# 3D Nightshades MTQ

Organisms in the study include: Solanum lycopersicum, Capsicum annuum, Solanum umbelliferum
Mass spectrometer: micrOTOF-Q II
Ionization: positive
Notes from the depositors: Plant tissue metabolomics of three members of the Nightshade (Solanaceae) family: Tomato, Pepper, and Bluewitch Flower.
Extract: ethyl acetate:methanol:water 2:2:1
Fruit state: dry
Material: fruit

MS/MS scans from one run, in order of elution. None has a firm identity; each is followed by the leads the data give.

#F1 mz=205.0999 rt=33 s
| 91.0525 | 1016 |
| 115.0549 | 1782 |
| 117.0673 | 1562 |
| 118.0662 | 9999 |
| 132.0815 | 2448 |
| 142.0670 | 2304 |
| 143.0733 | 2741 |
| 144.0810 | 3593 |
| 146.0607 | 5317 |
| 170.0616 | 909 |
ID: [M+H]+ of C11H12N2O2, probably Tryptophan, NC(Cc1c[nH]c2ccccc12)C(=O)O.
Candidates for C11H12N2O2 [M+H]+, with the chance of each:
Tryptophan, NC(Cc1c[nH]c2ccccc12)C(=O)O, p=71%
other, p=29%
Assigned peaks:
91.0525 C7H7+
115.0549 C9H7+
117.0673 C4H9N2O2+
118.0662 C8H8N+ (*c1c[nH]c2ccccc12)
132.0815 C9H10N+ (*Cc1c[nH]c2ccccc12)
142.0670 C10H8N+
144.0810 C10H10N+
146.0607 C9H8NO+
170.0616 C11H8NO+

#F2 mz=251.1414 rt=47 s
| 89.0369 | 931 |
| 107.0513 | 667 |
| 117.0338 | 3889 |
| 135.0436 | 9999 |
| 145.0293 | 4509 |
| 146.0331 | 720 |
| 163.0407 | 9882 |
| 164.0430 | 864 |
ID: [M+H]+ of C13H18N2O3, probably Caffeoyl putrescin, NCCCCNC(=O)C=Cc1ccc(O)c(O)c1. Class: Cinnamic acids and derivatives.
Candidates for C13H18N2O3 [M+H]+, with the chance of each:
Caffeoyl putrescin, NCCCCNC(=O)C=Cc1ccc(O)c(O)c1, p=87%
other, p=13%
Assigned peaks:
89.0369 C7H5+
117.0338 C8H5O+
135.0436 C8H7O2+ (*C=Cc1ccc(O)c(O)c1)
163.0407 C9H7O3+ caffeoyl acylium

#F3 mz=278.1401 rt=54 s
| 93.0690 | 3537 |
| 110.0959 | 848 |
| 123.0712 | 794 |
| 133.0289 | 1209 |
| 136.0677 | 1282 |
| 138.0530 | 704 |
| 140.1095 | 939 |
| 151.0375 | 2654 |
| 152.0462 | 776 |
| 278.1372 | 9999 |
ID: [M+H]+ of C15H19NO4; probably Convolidine, COc1cc(C(=O)OC2CC3CCC(C2)N3)ccc1O or a near isomer.
Candidates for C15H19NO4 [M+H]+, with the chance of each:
Convolidine, COc1cc(C(=O)OC2CC3CCC(C2)N3)ccc1O, p=44%
other, p=56%
Assigned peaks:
93.0690 C7H9+
110.0959 C7H12N+
133.0289 C8H5O2+
151.0375 C8H7O3+
278.1372 C15H20NO4+ (precursor)

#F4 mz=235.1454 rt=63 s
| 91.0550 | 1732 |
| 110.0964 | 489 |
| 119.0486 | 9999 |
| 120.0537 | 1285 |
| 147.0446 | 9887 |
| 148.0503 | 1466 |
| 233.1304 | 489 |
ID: Likely formula C13H18N2O2 ([M+H]+, ion C13H19N2O2+). A better scan would help confirm this.
Candidates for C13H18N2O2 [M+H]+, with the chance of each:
Coumaroyl putrescin, NCCCCNC(=O)C=Cc1ccc(O)cc1, p=30%
other, p=70%
Assigned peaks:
91.0550 C7H7+
110.0964 C7H12N+
119.0486 C8H7O+
147.0446 C9H7O2+

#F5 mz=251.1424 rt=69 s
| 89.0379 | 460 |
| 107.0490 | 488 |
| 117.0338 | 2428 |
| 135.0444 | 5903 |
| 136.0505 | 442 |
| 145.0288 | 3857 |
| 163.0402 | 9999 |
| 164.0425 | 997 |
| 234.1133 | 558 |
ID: [M+H]+ of C13H18N2O3, probably Caffeoyl putrescin, NCCCCNC(=O)C=Cc1ccc(O)c(O)c1. Class: Cinnamic acids and derivatives.
Candidates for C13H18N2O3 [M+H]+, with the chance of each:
Caffeoyl putrescin, NCCCCNC(=O)C=Cc1ccc(O)c(O)c1, p=88%
other, p=12%
Assigned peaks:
89.0379 C7H5+
107.0490 C7H7O+
117.0338 C8H5O+
135.0444 C8H7O2+ (*C=Cc1ccc(O)c(O)c1)
163.0402 C9H7O3+ caffeoyl acylium
234.1133 C13H16NO3+

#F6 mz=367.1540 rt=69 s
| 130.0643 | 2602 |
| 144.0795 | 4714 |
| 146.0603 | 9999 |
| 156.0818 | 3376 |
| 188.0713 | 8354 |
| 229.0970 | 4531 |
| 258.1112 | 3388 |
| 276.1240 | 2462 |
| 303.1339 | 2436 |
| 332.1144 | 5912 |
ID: [M+H]+ of C17H22N2O7, probably 1-beta-D-Glucopyranosyl-L-tryptophan, NC(Cc1cn(C2OC(CO)C(O)C(O)C2O)c2ccccc12)C(=O)O. Class: Nucleoside and nucleotide analogues.
Candidates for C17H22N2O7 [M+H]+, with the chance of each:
1-beta-D-Glucopyranosyl-L-tryptophan, NC(Cc1cn(C2OC(CO)C(O)C(O)C2O)c2ccccc12)C(=O)O, p=70%
Tryptophan 2-C-mannoside, NC(Cc1c(C2OC(CO)C(O)C(O)C2O)[nH]c2ccccc12)C(=O)O, p=9%
other, p=21%
Assigned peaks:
130.0643 C9H8N+ indolylmethyl (quinolinium)
144.0795 C10H10N+
146.0603 C9H8NO+
156.0818 C11H10N+
188.0713 C11H10NO2+
229.0970 C13H13N2O2+
258.1112 C15H16NO3+
276.1240 C15H18NO4+
303.1339 C16H19N2O4+
332.1144 C17H18NO6+

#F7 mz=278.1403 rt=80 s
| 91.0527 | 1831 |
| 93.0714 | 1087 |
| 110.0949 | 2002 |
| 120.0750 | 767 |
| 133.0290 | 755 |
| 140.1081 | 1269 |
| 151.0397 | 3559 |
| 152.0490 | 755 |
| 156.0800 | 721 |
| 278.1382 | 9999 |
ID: Likely formula C15H19NO4 ([M+H]+, ion C15H20NO4+).
Candidates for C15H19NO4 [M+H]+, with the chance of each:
Convolidine, COc1cc(C(=O)OC2CC3CCC(C2)N3)ccc1O, p=37%
4-(8-azabicyclo[3.2.1]octan-3-yloxy)-3-methoxybenzoic acid, COc1cc(C(=O)O)ccc1OC1CC2CCC(C1)N2, p=3%
other, p=60%
Assigned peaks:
91.0527 C7H7+
93.0714 C7H9+
110.0949 C7H12N+
133.0290 C8H5O2+
140.1081 C8H14NO+
151.0397 C8H7O3+
152.0490 C11H6N+
156.0800 C11H10N+
278.1382 C15H20NO4+ (precursor)

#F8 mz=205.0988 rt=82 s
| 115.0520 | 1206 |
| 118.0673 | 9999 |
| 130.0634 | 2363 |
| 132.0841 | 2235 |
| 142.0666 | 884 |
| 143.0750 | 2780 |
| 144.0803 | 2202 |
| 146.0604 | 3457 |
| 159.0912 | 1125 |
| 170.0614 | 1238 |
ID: [M+H]+ of C11H12N2O2, probably Tryptophan, NC(Cc1c[nH]c2ccccc12)C(=O)O. Some main peaks are unassigned, so the spectrum may be mixed.

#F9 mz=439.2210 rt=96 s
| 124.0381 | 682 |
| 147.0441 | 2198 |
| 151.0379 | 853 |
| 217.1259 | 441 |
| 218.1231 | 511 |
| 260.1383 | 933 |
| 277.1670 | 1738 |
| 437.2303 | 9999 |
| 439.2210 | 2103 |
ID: Best ion formula, uncertain: C20H31N4O7+. A better scan would help confirm this. Some main peaks are unassigned, so the spectrum may be mixed.

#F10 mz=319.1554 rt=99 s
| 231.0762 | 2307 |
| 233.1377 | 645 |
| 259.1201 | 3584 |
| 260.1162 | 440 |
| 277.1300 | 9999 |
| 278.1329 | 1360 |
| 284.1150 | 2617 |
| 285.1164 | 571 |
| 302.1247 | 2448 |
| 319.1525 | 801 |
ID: Best ion formula, uncertain: C14H19N6O3+. A better scan would help confirm this.
Assigned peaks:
231.0762 C12H11N2O3+
259.1201 C13H15N4O2+
260.1162 C12H14N5O2+
277.1300 C13H17N4O3+
284.1150 C14H14N5O2+
302.1247 C14H16N5O3+
319.1525 C14H19N6O3+ (precursor)

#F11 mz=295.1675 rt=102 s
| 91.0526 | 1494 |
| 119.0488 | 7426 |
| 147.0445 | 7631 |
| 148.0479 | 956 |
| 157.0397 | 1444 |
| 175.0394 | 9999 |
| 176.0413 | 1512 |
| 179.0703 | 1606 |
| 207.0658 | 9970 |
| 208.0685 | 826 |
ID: Composition C15H23N2O4+; not identified further.
Assigned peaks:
91.0526 C7H7+
119.0488 C8H7O+
147.0445 C9H7O2+
157.0397 C9H5N2O+
179.0703 C10H11O3+
207.0658 C11H11O4+

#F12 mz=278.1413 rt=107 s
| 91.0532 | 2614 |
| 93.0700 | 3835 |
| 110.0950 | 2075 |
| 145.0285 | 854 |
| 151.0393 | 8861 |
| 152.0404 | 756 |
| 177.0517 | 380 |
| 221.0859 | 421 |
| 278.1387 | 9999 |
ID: Tentatively Convolidine, COc1cc(C(=O)OC2CC3CCC(C2)N3)ccc1O (C15H19NO4, [M+H]+).
Candidates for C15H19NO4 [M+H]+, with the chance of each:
Convolidine, COc1cc(C(=O)OC2CC3CCC(C2)N3)ccc1O, p=58%
other, p=42%
Assigned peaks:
91.0532 C7H7+
93.0700 C7H9+
110.0950 C7H12N+
145.0285 C9H5O2+
151.0393 C8H7O3+
278.1387 C15H20NO4+ (precursor)

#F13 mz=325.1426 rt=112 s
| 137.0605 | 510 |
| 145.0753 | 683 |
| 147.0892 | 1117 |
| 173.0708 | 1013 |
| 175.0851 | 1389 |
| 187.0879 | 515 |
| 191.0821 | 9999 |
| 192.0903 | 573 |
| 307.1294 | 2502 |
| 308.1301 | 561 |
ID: Tentatively Quinoxalinedione + 2Methyl +, Cc1cc2[nH]c(=O)c(=O)n(CC(O)C(O)C(O)CO)c2cc1C or a related isomer (C15H20N2O6, [M+H]+).
Candidates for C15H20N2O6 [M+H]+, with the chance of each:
Quinoxalinedione + 2Methyl +, Cc1cc2[nH]c(=O)c(=O)n(CC(O)C(O)C(O)CO)c2cc1C, p=47%
other, p=53%
Assigned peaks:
137.0605 C8H9O2+
145.0753 C9H9N2+
173.0708 C10H9N2O+
175.0851 C10H11N2O+
187.0879 C11H11N2O+
191.0821 C10H11N2O2+
307.1294 C15H19N2O5+

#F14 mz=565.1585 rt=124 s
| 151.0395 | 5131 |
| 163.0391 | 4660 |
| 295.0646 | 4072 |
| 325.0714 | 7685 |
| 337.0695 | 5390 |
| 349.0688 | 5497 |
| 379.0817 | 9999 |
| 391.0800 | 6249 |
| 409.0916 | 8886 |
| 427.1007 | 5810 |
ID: Composition C26H29O14+; not identified further. Class: Flavonoids.
Assigned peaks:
151.0395 C8H7O3+
163.0391 C9H7O3+
295.0646 C10H15O10+
325.0714 C18H13O6+
337.0695 C19H13O6+
427.1007 C22H19O9+

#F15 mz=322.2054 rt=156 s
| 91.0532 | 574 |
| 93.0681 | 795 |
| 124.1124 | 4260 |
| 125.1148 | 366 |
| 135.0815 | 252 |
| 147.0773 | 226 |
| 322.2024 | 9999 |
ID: Best ion formula, uncertain: C19H24N5+.
Assigned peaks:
91.0532 C7H7+
93.0681 C7H9+
124.1124 C8H14N+
322.2024 C19H24N5+ (precursor)
